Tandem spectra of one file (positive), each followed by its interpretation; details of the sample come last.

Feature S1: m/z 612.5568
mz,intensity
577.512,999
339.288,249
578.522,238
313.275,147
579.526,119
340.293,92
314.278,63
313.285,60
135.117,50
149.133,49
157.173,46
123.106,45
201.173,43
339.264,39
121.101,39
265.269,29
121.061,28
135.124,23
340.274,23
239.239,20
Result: Tentative composition C37H74NO5+. This ion alone may not settle the call. Observed at 5.5 min. Energy setting: 20.

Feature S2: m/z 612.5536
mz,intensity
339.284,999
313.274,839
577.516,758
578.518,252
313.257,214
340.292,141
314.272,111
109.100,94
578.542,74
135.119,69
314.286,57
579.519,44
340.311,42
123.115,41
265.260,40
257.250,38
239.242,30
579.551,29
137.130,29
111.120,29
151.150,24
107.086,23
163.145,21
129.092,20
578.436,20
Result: The ion is C37H74NO5+. This scan alone may not settle the call. (p = 0.98). Observed at 5.4 min. Energy setting: 20.

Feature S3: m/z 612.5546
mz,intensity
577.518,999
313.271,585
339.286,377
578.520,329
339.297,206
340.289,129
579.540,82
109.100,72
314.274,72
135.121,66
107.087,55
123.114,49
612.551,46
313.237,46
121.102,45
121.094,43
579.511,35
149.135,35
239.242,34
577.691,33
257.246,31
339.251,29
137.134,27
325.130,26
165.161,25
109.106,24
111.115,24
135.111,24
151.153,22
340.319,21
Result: The ion is C37H74NO5+. This scan alone may not settle the call. Observed at 5.4 min. Energy setting: 20.

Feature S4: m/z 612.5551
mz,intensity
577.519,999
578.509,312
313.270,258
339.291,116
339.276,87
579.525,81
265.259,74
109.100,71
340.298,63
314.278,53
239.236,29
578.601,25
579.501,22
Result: Ion C37H74NO5+, likely [M+NH4]+ of C37H70O5; structure open. This scan alone may not settle the call. (p = 0.92). Observed at 5.5 min. Energy setting: 20.

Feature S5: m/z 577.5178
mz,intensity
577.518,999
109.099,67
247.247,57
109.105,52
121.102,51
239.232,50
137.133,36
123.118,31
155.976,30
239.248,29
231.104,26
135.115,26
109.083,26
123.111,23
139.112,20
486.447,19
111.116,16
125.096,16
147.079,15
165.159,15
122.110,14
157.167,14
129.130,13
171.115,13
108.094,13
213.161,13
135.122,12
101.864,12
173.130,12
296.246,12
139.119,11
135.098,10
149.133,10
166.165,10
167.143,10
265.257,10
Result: Fragment formulas: 149.133 C11H17+, 147.079 C10H11O+, 139.112 C9H15O+, 137.133 C10H17+, 125.096 C8H13O+, 121.102 C9H13+. Tentative composition C37H69O4+. Observed at 5.4 min. Energy setting: 20.

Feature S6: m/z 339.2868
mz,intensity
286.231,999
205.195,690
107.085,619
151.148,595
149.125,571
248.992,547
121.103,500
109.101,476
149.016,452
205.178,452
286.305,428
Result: The ion is C21H39O3+. May be an in-source fragment. Observed at 5.5 min. Energy setting: 20.

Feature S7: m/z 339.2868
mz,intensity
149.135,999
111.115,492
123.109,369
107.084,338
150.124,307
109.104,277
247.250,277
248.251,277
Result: Tentative composition C21H39O3+. This scan alone may not settle the call. Much of the strong signal is not assigned to this ion. Observed at 5.5 min. Energy setting: 20.

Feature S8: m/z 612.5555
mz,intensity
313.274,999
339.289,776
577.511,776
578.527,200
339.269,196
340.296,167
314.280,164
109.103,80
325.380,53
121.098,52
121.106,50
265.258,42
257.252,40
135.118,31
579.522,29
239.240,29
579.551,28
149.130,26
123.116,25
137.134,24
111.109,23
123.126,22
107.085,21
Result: Tentative composition C37H74NO5+. Observed at 5.4 min. Energy setting: 20.

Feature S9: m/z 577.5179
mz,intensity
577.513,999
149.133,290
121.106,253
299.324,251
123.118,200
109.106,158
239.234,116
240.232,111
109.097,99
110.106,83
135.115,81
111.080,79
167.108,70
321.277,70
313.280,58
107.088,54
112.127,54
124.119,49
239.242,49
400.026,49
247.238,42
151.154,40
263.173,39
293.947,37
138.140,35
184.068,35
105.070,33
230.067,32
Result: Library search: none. Formula: undetermined. Fragments with one fitting formula: 149.133 C11H17+, 123.118 C9H15+, 105.070 C8H9+. Observed at 5.4 min. Energy setting: 20.

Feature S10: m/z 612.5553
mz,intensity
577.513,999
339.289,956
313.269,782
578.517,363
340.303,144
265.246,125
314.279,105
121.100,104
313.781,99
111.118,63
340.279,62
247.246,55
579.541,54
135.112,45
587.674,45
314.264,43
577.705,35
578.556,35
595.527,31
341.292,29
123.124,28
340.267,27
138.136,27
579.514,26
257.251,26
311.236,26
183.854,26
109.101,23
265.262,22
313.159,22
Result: The ion is C37H74NO5+. This ion alone may not settle the call. Observed at 5.4 min. Energy setting: 20.

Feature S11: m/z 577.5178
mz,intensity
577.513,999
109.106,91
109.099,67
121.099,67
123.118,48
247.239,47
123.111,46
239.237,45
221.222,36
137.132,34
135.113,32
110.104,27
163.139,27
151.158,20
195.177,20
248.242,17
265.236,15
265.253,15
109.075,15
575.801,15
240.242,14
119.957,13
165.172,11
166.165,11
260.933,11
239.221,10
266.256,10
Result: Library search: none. Formula: undetermined. Fragments with one fitting formula: 137.132 C10H17+, 123.118 C9H15+. Observed at 5.4 min. Energy setting: 20.

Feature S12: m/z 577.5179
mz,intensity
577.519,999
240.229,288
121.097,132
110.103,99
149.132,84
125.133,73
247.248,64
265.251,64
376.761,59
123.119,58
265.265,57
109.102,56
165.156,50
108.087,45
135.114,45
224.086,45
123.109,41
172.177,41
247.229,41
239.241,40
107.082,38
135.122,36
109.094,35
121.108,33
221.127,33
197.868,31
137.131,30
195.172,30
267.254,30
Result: Fragment formulas: 265.251 C18H33O+, 149.132 C11H17+, 125.133 C9H17+. Tentative composition C37H69O4+. Observed at 5.4 min. Energy setting: 20.

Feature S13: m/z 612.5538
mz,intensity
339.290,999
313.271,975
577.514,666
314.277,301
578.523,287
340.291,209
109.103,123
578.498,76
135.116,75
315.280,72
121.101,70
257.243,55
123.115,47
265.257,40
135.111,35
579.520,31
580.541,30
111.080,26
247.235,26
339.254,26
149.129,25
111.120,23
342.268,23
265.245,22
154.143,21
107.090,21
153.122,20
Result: The ion is C37H74NO5+. This scan alone may not settle the call. Observed at 5.4 min. Energy setting: 20.

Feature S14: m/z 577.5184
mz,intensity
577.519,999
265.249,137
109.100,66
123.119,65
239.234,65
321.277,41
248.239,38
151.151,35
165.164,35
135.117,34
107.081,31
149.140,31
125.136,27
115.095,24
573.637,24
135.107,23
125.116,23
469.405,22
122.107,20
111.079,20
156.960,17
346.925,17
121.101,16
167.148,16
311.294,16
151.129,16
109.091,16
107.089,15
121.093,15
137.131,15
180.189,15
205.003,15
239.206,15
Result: Fragment formulas: 321.277 C21H37O2+, 165.164 C12H21+, 135.117 C10H15+. Tentative composition C37H69O4+. Observed at 5.5 min. Energy setting: 20.

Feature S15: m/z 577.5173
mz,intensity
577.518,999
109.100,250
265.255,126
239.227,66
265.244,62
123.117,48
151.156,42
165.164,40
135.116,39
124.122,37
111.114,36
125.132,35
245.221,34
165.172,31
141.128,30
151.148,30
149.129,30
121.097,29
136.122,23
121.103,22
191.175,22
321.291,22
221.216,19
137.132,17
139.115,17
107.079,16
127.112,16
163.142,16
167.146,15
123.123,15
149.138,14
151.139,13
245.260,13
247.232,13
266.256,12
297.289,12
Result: Main product ions: 165.164 C12H21+, 151.148 C11H19+, 141.128 C9H17O+, 135.116 C10H15+, 125.132 C9H17+, 123.117 C9H15+. Tentative composition C37H69O4+. Observed at 5.5 min. Energy setting: 20.

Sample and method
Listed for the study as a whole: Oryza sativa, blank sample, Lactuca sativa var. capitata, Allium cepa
MS platform: Waters Xevo G2 Q-Tof
Run details: tissue: fruit storage parenchyma(fruit flesh); organism: Cucurbita maxima
Title: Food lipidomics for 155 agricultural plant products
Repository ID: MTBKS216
